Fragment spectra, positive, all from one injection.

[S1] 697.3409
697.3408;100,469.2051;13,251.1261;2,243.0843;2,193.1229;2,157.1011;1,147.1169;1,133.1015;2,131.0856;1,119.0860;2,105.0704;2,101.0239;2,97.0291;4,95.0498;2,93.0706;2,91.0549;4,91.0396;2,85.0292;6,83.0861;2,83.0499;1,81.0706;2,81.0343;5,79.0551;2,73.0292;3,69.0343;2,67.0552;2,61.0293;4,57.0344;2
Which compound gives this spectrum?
Tentatively the lipid MGDG 24:4;O4 (C33H54O14, [M+Na]+). Confidence 0.52. CE 27.5.

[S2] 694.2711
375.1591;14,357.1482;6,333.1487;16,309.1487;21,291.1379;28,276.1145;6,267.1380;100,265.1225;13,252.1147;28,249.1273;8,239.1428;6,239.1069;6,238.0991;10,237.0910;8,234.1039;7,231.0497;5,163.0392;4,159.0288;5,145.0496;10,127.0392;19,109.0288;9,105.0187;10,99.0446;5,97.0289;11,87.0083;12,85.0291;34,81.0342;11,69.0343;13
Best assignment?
Ion formula probably C33H44NO15+. Confidence 0.82. CE 27.5.

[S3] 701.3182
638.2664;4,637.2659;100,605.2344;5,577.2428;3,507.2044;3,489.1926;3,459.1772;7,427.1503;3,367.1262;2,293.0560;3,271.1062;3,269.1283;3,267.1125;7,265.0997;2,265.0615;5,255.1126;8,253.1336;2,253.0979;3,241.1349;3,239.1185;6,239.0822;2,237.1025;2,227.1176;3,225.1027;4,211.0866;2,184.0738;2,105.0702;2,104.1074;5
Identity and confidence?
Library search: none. No formula scored well. Small ions: 104.1074 C5H14NO+. CE 27.5.

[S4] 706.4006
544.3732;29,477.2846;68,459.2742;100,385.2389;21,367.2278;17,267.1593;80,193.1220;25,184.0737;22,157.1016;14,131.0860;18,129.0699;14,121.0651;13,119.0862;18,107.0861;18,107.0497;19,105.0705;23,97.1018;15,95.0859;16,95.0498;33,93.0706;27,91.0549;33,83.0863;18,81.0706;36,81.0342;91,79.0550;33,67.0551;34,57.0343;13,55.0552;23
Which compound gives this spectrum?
Likely formula C34H56O14 ([M+NH4]+, ion C34H60NO14+). Confidence 0.77. CE 27.5.

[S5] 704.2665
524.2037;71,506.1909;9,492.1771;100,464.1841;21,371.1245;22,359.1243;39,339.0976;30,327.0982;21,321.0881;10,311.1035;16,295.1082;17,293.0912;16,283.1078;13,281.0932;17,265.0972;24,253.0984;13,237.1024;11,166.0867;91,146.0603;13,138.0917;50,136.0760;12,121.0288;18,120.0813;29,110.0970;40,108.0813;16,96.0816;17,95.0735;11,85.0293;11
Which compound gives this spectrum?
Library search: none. No formula scored well. Precursor loses C6H12O6 to 524.2037. Small ions: 166.0867 C9H12NO2+, 138.0917 C8H12NO+, 120.0813 C8H10N+, 110.0970 C7H12N+, 108.0813 C7H10N+. Commonly read as 120.0813 (phenylalanine immonium), though other structures fit. CE 27.5.

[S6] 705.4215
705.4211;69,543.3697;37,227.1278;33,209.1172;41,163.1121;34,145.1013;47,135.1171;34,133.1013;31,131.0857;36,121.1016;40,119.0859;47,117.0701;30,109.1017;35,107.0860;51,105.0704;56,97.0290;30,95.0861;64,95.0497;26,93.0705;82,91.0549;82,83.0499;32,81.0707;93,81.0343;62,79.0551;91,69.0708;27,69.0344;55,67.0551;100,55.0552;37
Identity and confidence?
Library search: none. No formula scored well. Precursor loses C6H10O5 to 543.3697. Small ions: 107.0860 C8H11+, 105.0704 C8H9+, 95.0861 C7H11+, 93.0705 C7H9+, 91.0549 C7H7+. Commonly read as 91.0549 (benzyl or tropylium), though other structures fit. CE 27.5.

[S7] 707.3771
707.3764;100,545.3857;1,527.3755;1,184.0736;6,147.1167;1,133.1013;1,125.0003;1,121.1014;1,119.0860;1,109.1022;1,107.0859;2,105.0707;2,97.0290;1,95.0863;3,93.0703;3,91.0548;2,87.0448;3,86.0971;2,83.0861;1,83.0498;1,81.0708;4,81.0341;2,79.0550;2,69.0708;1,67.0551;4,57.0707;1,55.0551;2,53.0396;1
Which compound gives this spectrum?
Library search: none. No formula scored well. Small ions: 107.0859 C8H11+, 93.0703 C7H9+, 91.0548 C7H7+, 83.0861 C6H11+, 81.0341 C5H5O+. Commonly read as 91.0548 (benzyl or tropylium), though other structures fit. CE 27.5.

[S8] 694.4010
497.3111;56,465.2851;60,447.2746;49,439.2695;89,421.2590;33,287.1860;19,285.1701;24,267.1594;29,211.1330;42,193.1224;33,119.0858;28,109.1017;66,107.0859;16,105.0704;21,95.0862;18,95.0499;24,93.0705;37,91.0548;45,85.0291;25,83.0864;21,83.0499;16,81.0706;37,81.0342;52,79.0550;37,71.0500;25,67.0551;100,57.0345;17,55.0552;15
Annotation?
Tentatively the lipid MGDG 24:3;O4 (C33H56O14, [M+NH4]+). Confidence 0.56. CE 27.5.

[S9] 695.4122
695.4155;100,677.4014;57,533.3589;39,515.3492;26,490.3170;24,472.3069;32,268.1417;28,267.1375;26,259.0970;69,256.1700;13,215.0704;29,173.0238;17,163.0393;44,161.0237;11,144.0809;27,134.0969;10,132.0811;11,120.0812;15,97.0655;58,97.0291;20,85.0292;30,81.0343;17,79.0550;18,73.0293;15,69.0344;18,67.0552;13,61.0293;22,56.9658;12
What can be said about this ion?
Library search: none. No formula scored well. Precursor loses H2O to 677.4014, C6H10O5 to 533.3589, C6H12O6 to 515.3492. Small ions: 144.0809 C10H10N+, 132.0811 C9H10N+, 120.0812 C8H10N+, 97.0655 C6H9O+, 97.0291 C5H5O2+. Commonly read as 120.0812 (phenylalanine immonium), though other structures fit. CE 27.5.

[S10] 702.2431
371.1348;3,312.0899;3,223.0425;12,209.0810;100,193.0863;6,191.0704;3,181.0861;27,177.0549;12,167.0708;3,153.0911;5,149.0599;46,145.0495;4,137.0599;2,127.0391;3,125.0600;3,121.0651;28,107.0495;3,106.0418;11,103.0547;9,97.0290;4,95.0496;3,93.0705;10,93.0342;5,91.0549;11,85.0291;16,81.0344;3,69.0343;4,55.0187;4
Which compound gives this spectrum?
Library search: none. Candidate ion formulas, none certain: C25H45NNaO20+, score 0.16. Small ions: 121.0651 C8H9O+, 103.0547 C8H7+, 93.0705 C7H9+, 93.0342 C6H5O+, 91.0549 C7H7+. CE 27.5.

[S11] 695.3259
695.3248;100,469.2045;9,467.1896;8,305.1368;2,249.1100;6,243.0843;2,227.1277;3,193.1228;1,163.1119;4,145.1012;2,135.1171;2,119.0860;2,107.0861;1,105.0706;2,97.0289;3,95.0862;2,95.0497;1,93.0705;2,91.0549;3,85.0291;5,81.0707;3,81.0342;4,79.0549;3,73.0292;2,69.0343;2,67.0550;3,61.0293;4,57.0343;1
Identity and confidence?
Ion formula probably C33H52NaO14+. Confidence 0.56. CE 27.5.

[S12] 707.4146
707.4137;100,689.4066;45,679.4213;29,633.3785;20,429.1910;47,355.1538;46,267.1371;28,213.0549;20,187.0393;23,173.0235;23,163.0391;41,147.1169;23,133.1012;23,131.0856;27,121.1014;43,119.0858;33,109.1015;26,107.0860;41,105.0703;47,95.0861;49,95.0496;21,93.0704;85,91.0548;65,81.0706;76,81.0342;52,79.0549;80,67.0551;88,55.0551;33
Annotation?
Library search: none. No formula scored well. Precursor loses CO to 679.4213. Small ions: 105.0703 C8H9+, 95.0861 C7H11+, 93.0704 C7H9+, 91.0548 C7H7+, 81.0342 C5H5O+. Commonly read as 91.0548 (benzyl or tropylium), though other structures fit. CE 27.5.

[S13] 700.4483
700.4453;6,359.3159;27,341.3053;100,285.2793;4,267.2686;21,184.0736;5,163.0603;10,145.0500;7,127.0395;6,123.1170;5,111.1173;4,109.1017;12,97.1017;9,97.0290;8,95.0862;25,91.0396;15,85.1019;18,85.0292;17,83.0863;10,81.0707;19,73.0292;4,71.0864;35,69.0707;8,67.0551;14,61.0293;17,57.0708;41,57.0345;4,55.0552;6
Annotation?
Ion formula probably C33H66NO14+. CE 27.5.

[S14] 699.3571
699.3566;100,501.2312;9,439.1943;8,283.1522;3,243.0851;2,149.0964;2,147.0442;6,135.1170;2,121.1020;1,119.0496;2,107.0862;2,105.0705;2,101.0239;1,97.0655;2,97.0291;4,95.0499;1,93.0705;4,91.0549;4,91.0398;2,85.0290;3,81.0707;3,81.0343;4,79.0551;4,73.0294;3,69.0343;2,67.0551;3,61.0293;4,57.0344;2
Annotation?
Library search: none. No formula scored well. Small ions: 135.1170 C10H15+, 97.0291 C5H5O2+, 93.0705 C7H9+, 91.0549 C7H7+, 85.0290 C4H5O2+. Commonly read as 91.0549 (benzyl or tropylium), though other structures fit. CE 27.5.

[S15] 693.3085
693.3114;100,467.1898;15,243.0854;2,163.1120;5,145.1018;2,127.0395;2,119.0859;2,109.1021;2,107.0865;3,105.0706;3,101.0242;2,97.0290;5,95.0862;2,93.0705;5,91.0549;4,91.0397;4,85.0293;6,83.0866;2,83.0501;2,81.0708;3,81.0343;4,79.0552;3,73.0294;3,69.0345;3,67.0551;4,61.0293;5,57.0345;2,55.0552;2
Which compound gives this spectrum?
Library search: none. No formula scored well. Small ions: 163.1120 C11H15O+, 105.0706 C8H9+, 97.0290 C5H5O2+, 93.0705 C7H9+, 91.0549 C7H7+. Commonly read as 91.0549 (benzyl or tropylium), though other structures fit. CE 27.5.

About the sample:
Organism listed for the study: Juncus setchuensis
MS platform: Q Exactive
Project: Reference metabolome of Juncus setchuensis, several tissues, redundant spectra removed
